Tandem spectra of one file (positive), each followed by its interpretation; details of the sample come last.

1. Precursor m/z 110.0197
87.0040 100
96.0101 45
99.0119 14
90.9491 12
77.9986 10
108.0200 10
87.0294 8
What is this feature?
Probably not a sample metabolite as such: magnesium adduct ion, MgC2H4N3O+. RT 2.4 min.

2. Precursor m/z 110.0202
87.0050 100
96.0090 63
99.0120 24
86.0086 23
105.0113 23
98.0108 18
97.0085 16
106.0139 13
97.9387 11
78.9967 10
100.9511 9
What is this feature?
Probably not a sample metabolite as such: magnesium adduct ion, MgC2H4N3O+. This scan alone may not settle the call. RT 2.4 min.

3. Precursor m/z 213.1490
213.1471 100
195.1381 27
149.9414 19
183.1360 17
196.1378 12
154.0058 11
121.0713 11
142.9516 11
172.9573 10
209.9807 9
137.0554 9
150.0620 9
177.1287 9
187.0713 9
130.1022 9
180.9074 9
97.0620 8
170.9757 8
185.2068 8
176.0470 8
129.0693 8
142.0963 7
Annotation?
Best ion formula, uncertain: C12H21O3+. RT 2.4 min.

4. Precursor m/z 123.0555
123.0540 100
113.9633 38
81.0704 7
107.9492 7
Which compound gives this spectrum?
Best ion formula, uncertain: C6H7N2O+. This scan alone may not settle the call. RT 2.6 min.

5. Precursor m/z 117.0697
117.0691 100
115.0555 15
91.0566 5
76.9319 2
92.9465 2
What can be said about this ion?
Best ion formula, uncertain: C9H9+. This scan alone may not settle the call. RT 2.7 min.

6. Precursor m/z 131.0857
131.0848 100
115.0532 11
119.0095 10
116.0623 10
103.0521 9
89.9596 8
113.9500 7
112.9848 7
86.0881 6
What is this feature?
Best ion formula, uncertain: C10H11+. RT 2.7 min.

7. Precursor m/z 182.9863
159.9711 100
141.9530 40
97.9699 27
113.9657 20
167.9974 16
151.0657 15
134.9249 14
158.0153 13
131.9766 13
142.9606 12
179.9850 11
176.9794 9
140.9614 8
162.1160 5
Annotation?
Likely inorganic or metal-containing ion. RT 2.8 min.

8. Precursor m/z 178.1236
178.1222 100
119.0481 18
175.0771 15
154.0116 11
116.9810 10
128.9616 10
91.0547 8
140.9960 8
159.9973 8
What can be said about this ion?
Best ion formula, uncertain: C11H16NO+. This scan alone may not settle the call. RT 2.8 min.

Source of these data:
Mass spectrometer: maXis
Sample metadata: run type: blank
Study: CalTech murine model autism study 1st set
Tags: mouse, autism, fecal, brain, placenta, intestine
